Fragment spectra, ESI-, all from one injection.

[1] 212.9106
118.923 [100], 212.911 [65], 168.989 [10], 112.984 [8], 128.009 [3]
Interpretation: Likely inorganic or metal-containing ion. Confidence 0.80. It comes off at 14.6 min. Collision energy 30.

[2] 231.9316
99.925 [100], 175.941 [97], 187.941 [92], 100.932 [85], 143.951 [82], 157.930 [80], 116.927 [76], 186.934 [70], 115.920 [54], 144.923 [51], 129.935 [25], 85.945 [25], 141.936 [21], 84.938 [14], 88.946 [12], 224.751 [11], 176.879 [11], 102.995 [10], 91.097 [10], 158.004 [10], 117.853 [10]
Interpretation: Likely inorganic or metal-containing ion. Confidence 0.80. It comes off at 14.6 min. Collision energy 30.

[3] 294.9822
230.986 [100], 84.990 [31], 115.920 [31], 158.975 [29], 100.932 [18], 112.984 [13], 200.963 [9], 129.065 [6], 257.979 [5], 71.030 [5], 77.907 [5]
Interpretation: Likely inorganic or metal-containing ion. Confidence 0.80. It comes off at 14.6 min. Collision energy 30.

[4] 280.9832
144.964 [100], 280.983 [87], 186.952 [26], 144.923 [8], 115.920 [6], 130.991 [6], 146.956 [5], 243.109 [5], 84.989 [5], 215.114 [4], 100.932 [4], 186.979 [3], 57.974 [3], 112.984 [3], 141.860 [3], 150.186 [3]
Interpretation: Likely inorganic or metal-containing ion. Confidence 0.80. It comes off at 14.6 min. Collision energy 30.

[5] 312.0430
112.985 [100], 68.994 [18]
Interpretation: Likely inorganic or metal-containing ion. Confidence 0.65. It comes off at 14.6 min. Collision energy 30.

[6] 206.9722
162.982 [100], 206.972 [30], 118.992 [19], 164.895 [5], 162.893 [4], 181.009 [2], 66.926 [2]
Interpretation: Likely inorganic or metal-containing ion. Confidence 0.80. It comes off at 14.5 min. Collision energy 30.

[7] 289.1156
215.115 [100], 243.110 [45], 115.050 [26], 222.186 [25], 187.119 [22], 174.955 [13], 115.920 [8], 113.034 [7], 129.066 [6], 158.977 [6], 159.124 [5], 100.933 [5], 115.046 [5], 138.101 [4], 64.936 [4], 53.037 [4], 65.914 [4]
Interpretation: Ion formula probably C10H17N4O6-. Likely class: Carboxylic acids and derivatives. Confidence 0.72. It comes off at 14.5 min. Collision energy 30.
Peaks:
- 243.110: C9H15N4O4- (CH2O2 lost)
- 215.115: C8H15N4O3- (C2H2O3 lost)
- 187.119: C7H15N4O2-
- 159.124: C6H15N4O-
- 129.066: C5H9N2O2-

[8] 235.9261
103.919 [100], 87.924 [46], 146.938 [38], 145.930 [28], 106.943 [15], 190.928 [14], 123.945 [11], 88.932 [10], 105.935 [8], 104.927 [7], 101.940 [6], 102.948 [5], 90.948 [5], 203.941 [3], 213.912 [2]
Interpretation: Likely inorganic or metal-containing ion. Confidence 0.80. It comes off at 14.6 min. Collision energy 30.

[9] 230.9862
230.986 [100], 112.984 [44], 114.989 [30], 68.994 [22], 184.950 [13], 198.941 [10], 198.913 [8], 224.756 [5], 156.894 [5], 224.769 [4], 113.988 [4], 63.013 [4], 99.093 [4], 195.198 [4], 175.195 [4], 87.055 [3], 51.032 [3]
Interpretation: Likely inorganic or metal-containing ion. Confidence 0.80. It comes off at 14.6 min. Collision energy 30.

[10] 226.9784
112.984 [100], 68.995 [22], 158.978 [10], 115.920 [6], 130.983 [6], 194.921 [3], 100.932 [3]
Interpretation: Likely inorganic or metal-containing ion. Confidence 0.80. It comes off at 14.6 min. Collision energy 30.

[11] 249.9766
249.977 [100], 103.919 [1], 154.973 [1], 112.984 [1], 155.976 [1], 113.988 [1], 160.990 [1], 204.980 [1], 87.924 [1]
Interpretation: Likely inorganic or metal-containing ion. Confidence 0.80. It comes off at 14.6 min. Collision energy 30.

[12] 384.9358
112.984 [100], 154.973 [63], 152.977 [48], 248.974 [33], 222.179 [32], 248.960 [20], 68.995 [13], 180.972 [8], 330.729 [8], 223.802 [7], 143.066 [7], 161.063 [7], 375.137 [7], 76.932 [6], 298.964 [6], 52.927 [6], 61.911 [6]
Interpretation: Likely inorganic or metal-containing ion. Confidence 0.80. It comes off at 14.5 min. Collision energy 30.

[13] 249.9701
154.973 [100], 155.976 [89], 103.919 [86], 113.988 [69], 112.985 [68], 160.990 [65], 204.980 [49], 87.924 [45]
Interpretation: Likely inorganic or metal-containing ion. Confidence 0.80. The spectrum may be mixed. It comes off at 14.6 min. Collision energy 30.

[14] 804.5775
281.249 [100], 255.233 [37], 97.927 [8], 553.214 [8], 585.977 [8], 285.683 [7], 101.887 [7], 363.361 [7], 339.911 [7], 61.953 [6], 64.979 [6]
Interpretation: Tentatively the lipid PC 34:1 (C42H82NO8P, [M+HCOO]-). Confidence 0.52. It comes off at 14.6 min. Collision energy 30.
Peaks:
- 363.361: C25H47O-
- 281.249: C18H33O2-
- 255.233: C16H31O2-

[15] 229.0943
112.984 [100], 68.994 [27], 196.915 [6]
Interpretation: Ion formula probably C8H13N4O4-. This ion alone may not settle the call. Much of the strong signal is not assigned to this ion. The spectrum may be mixed. It comes off at 14.6 min. Collision energy 30.

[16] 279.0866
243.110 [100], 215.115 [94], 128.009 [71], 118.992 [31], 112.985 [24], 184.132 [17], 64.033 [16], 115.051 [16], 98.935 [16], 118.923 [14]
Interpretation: Losses from the precursor: HCl to 243.110. It comes off at 14.6 min. Collision energy 30.

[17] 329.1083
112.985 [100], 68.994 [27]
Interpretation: C10H16F3N4O5-; most likely C8H16N4O3 as [M+CF3COO]-. No structure assigned. Likely class: Carboxylic acids and derivatives. This ion alone may not settle the call. Confidence 0.80. It comes off at 14.6 min. Collision energy 30.
Peaks:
- 112.985: C2F3O2-

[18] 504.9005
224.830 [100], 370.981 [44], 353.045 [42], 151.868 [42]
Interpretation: Likely inorganic or metal-containing ion. Confidence 0.65. It comes off at 14.6 min. Collision energy 30.

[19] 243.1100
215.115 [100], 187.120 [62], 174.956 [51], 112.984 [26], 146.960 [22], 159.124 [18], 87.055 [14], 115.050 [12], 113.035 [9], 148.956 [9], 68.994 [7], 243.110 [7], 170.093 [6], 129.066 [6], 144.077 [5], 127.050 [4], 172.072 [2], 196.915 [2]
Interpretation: Reads as magnesium adduct ion (MgC11H15N4O-). Confidence 0.50. It comes off at 14.6 min. Collision energy 30.

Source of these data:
MS platform: Thermo Q Exactive HF-X Orbitrap
Preparation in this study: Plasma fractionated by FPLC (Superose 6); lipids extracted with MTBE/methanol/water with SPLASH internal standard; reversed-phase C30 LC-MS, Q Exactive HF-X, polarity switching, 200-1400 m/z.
Method: reversed phase C30, polarity switching
Run type: pooled QC
This injection: sec fraction: QC Pool; chromatography: Reversed phase; Thermo Accucore C30 (150 x 2.1 mm, 2.6 µm); material: Blood (plasma)
Title: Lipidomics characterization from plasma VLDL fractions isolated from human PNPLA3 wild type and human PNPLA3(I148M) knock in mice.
